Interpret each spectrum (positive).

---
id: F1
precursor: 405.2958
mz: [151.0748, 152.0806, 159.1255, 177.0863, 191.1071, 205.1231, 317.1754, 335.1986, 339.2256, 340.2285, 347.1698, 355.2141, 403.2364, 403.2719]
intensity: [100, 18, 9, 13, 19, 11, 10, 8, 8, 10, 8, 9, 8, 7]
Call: Best ion formula, uncertain: C25H41O4+. A better scan would help confirm this. Estimated probability 0.70. tR 10.5 min.
Peaks:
- 205.1231 C13H17O2+
- 191.1071 C12H15O2+
- 151.0748 C9H11O2+
Possible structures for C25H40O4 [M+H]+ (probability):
- 0.44 11'-Carboxy-gamma-chromanol, Cc1c(O)cc2c(c1C)OC(C)(CCCC(C)CCCC(C)CCC(=O)O)CC2
- 0.56 not listed

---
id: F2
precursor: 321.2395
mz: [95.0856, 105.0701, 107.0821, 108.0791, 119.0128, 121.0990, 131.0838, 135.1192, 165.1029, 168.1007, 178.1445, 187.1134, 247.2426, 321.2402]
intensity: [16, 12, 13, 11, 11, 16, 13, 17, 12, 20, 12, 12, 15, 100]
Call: Best ion formula, uncertain: C18H34NaO3+. This ion alone may not settle the call. tR 10.5 min.

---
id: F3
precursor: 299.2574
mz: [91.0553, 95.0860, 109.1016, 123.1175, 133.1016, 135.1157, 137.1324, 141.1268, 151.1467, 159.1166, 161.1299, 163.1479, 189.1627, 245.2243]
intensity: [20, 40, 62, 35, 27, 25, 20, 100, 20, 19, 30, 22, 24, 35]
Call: [M+H]+ of C18H34O3; best candidate, uncertain: 10-Oxooctadecanoic acid, CCCCCCCCC(=O)CCCCCCCCC(=O)O. Estimated probability 0.57. tR 10.5 min.
Peaks:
- 163.1479 C12H19+ (loss of C6H16O3)
- 159.1166 C12H15+ (loss of C6H20O3)
- 141.1268 C9H17O+ (loss of C9H18O2)
- 137.1324 C10H17+ (loss of C8H18O3)
- 135.1157 C10H15+ (loss of C8H20O3)
- 133.1016 C10H13+ (loss of C8H22O3)
- 123.1175 C9H15+ (loss of C9H20O3)
- 109.1016 C8H13+ (loss of C10H22O3)
- 95.0860 C7H11+
Possible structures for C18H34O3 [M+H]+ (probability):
- 0.57 10-Oxooctadecanoic acid, CCCCCCCCC(=O)CCCCCCCCC(=O)O
- 0.04 FA 18:1+1O, CCCCCCCCC1OC1CCCCCCCC(=O)O
- 0.39 not listed

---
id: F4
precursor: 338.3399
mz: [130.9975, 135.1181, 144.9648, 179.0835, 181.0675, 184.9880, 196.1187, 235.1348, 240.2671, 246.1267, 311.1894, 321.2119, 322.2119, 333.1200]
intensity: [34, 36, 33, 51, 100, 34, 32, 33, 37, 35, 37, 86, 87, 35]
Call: The ion is C22H44NO+. A better scan would help confirm this. Much of the strong signal is not assigned to this ion. tR 10.5 min.

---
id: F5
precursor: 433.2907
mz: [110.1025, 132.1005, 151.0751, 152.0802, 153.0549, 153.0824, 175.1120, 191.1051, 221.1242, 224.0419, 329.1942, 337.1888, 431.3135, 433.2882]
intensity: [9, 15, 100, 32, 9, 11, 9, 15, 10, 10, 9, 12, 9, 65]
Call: Low-mass fragments fit 153.0549 C8H9O3+. No confident formula. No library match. tR 10.6 min.

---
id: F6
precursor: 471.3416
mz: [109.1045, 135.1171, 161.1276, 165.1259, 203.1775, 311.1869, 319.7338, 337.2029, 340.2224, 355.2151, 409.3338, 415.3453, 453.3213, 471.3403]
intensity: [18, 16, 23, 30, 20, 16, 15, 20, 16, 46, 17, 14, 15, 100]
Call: Low-mass fragments fit 135.1171 C10H15+. No confident formula. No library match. tR 10.6 min.

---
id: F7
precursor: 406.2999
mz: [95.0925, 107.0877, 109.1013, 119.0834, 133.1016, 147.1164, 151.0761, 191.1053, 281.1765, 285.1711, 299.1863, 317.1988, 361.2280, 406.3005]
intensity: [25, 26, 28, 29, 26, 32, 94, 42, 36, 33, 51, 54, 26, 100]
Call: Low-mass fragments fit 151.0761 C9H11O2+, 147.1164 C11H15+, 133.1016 C10H13+, 109.1013 C8H13+. No confident formula. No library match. tR 10.7 min.

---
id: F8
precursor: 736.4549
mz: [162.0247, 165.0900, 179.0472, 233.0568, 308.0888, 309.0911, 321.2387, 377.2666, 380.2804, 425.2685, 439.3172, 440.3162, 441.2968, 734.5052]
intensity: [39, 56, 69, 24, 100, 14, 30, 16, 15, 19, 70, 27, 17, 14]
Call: C39H66N3O8S+; most likely C39H65N3O8S as [M+H]+. No structure assigned. A better scan would help confirm this. Estimated probability 0.80. tR 10.9 min.
Peaks:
- 321.2387 C15H33N2O5+
- 233.0568 C11H9N2O4+
- 165.0900 C10H13O2+
- 162.0247 C8H6N2S+•

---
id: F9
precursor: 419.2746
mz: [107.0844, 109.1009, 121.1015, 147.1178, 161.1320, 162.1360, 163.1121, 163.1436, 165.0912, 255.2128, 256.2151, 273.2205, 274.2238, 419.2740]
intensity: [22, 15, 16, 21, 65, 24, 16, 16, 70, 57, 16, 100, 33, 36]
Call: Low-mass fragments fit 163.1436 C7H19N2O2+, 163.1121 C11H15O+, 161.1320 C12H17+, 121.1015 C9H13+, 109.1009 C8H13+. Formula candidates: C20H39N2O7+, score 0.15. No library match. tR 10.9 min.

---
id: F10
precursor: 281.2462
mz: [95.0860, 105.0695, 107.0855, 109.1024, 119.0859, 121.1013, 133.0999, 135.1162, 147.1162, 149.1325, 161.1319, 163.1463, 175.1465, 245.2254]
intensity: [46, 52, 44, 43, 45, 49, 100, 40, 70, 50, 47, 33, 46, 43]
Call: The ion is C18H33O2+. Estimated probability 1.00. tR 10.9 min.
Peaks:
- 245.2254 C18H29+ (loss of 2 H2O)
- 149.1325 C11H17+ (loss of C7H16O2)
- 147.1162 C11H15+ (loss of C7H18O2)
- 135.1162 C10H15+ (loss of C8H18O2)
- 121.1013 C9H13+ (loss of C9H20O2)
- 119.0859 C9H11+ (loss of C9H22O2)
- 107.0855 C8H11+ (loss of C10H22O2)
- 105.0695 C8H9+ (loss of C10H24O2)
- 95.0860 C7H11+ (loss of C11H22O2)

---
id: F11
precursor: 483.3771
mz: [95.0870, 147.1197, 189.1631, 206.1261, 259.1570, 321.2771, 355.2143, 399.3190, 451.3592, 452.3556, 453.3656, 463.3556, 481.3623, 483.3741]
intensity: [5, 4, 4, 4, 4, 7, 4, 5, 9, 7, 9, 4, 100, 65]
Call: Formula candidates: C27H51N2O5+, score 0.26. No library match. tR 10.9 min.

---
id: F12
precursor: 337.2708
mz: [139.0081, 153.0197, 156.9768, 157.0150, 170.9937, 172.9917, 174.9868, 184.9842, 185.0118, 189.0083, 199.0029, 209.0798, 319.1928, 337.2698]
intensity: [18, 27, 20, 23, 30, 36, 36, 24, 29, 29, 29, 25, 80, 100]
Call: The ion is C19H38NaO3+. This ion alone may not settle the call. Much of the strong signal is not assigned to this ion. tR 11.0 min.

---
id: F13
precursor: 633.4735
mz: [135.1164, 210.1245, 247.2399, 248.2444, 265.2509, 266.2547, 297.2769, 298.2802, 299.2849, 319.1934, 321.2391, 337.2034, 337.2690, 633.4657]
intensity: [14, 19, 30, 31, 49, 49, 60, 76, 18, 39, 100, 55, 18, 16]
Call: Best ion formula, uncertain: C35H69O7S+. Much of the strong signal is not assigned to this ion. tR 11.0 min.

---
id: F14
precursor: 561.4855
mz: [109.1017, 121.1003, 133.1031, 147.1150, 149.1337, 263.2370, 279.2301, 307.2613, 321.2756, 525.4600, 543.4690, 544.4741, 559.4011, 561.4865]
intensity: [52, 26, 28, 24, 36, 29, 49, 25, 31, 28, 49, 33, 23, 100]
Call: The ion is C36H65O4+. A better scan would help confirm this. tR 11.0 min.

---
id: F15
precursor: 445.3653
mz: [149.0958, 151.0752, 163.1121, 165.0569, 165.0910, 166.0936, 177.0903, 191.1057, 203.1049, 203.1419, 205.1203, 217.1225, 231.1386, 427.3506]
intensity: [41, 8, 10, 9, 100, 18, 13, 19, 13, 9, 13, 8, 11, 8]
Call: Best ion formula, uncertain: C29H49O3+. Likely class: Prenol lipids. Estimated probability 0.72. tR 11.0 min.
Peaks:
- 231.1386 C15H19O2+
- 217.1225 C14H17O2+
- 203.1419 C14H19O+
- 191.1057 C12H15O2+
- 177.0903 C11H13O2+
- 165.0910 C10H13O2+
- 163.1121 C11H15O+
- 151.0752 C9H11O2+
- 149.0958 C10H13O+
Possible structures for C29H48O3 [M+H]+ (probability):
- 0.07 Cc1c(C)c2c(c(C)c1O)CC(=O)C(C)(CCCC(C)CCCC(C)CCCC(C)C)O2
- 0.06 Cc1c(C)c2c(c(C)c1O)CCC(C)(CCCC(C)CCCC(C)CCCC1(C)CO1)O2 (in silico)
- 0.05 Cc1c(C)c2c(c(C)c1O)CCC(C)(CCCC(C)CCCC(C)CCCC(C)C=O)O2 (in silico)
- 0.82 not listed

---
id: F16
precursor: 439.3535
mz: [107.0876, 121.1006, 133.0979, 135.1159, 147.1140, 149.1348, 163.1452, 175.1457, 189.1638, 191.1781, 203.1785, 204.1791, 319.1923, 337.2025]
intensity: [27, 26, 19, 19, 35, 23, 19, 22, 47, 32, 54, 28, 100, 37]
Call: Best ion formula, uncertain: C30H47O2+. A better scan would help confirm this. Much of the strong signal is not assigned to this ion. tR 11.1 min.

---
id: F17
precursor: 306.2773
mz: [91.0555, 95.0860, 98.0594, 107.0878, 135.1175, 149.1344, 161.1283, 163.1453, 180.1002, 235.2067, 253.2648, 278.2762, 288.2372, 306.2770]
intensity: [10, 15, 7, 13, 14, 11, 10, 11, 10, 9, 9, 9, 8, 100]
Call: Best ion formula, uncertain: C20H36NO+. tR 11.2 min.

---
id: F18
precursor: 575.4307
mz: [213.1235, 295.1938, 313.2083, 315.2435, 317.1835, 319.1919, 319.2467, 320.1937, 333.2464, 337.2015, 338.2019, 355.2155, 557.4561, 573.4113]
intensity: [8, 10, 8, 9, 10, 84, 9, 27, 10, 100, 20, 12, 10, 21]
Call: Best ion formula, uncertain: C36H55N4O2+. Estimated probability 0.54. tR 11.2 min.
Peaks:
- 337.2015 C20H25N4O+
- 319.1919 C20H23N4+
- 315.2435 C20H31N2O+
- 295.1938 C20H25NO+•

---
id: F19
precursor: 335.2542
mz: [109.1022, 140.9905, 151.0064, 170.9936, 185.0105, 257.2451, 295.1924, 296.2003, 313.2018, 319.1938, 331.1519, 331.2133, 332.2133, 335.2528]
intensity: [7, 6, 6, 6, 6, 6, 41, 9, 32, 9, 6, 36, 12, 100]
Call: The ion is C19H36NaO3+. This ion alone may not settle the call. Much of the strong signal is not assigned to this ion. tR 11.2 min.

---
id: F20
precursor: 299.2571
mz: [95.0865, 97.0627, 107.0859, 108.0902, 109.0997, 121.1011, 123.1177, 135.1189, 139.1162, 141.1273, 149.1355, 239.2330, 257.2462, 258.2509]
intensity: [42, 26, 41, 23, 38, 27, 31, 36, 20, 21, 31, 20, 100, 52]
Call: The ion is C18H35O3+. tR 11.2 min.

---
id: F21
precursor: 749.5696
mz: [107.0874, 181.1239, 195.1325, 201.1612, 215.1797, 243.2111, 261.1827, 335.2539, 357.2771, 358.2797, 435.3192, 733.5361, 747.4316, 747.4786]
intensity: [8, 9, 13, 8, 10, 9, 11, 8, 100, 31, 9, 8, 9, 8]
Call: Best ion formula, uncertain: C48H77O6+. A better scan would help confirm this. Estimated probability 0.81. tR 11.3 min.
Peaks:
- 733.5361 C47H73O6+ (loss of CH4)
- 357.2771 C24H37O2+
- 243.2111 C18H27+
- 215.1797 C16H23+

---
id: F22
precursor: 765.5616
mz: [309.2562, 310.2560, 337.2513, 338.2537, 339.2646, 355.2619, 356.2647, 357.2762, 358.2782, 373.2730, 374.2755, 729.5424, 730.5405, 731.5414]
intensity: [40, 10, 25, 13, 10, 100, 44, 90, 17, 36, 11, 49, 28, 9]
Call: Best ion formula, uncertain: C48H77O7+. Estimated probability 0.51. tR 11.3 min.
Peaks:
- 729.5424 C48H73O5+ (loss of 2 H2O)
- 373.2730 C24H37O3+
- 357.2762 C24H37O2+
- 355.2619 C24H35O2+
- 337.2513 C24H33O+
- 309.2562 C23H33+
Possible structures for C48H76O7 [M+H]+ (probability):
- 0.24 CC(CCC(=O)OC1CCC2(C)C(CCC3C2CC(O)C2(C)C(C(C)CCC(=O)O)CCC32)C1)C1CCC2C3CCC4CC(O)CCC4(C)C3CC(=O)C12C
- 0.76 not listed

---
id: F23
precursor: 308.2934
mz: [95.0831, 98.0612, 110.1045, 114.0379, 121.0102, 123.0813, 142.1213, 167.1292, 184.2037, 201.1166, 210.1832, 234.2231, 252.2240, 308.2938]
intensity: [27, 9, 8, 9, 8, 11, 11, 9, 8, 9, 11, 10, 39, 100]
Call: The ion is C20H38NO+. A better scan would help confirm this. tR 11.4 min.

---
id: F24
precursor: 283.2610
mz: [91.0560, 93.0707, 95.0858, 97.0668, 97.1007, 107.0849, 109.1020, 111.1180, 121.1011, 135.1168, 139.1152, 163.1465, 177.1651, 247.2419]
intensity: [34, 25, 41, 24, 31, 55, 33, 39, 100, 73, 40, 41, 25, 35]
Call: The ion is C18H35O2+. A better scan would help confirm this. tR 11.4 min.

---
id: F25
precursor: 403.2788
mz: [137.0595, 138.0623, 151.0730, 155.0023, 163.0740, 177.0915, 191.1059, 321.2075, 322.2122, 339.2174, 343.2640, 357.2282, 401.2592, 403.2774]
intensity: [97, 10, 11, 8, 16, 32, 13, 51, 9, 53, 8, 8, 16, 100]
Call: Formula candidates: C20H39N2O6+, score 0.34. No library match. tR 11.5 min.

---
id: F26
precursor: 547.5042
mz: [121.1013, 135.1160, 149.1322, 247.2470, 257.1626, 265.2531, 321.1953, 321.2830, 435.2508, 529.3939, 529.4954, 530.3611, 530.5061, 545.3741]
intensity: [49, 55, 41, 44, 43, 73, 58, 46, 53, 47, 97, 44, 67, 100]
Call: Best ion formula, uncertain: C36H67O3+. This ion alone may not settle the call. Much of the strong signal is not assigned to this ion. tR 11.5 min.

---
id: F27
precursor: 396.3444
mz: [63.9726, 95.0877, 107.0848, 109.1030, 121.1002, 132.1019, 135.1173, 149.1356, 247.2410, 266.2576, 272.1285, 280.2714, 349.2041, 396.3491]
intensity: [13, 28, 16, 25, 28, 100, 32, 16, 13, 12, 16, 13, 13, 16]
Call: Best ion formula, uncertain: C24H46NO3+. Much of the strong signal is not assigned to this ion. tR 11.5 min.

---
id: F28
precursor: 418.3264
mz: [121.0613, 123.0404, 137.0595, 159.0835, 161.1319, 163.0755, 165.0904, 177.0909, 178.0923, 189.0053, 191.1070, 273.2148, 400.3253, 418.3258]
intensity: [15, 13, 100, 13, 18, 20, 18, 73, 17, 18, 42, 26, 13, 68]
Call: Best ion formula, uncertain: C24H45NNaO3+. This ion alone may not settle the call. Estimated probability 0.59. tR 11.5 min.
Peaks:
- 418.3258 precursor
- 191.1070 C12H15O2+
- 177.0909 C11H13O2+
- 165.0904 C10H13O2+
- 163.0755 C10H11O2+
- 161.1319 C12H17+
- 137.0595 C8H9O2+
- 121.0613 C6H10NaO+

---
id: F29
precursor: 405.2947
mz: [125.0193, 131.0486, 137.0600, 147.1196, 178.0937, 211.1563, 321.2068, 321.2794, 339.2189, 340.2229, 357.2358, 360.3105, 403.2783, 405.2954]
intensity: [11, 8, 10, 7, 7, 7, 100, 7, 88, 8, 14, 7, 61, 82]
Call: No confident formula. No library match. tR 11.6 min.

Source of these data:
Organism: Homo sapiens
MS platform: maXis
Sample: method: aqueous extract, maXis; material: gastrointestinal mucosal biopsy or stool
Project: Human dataset
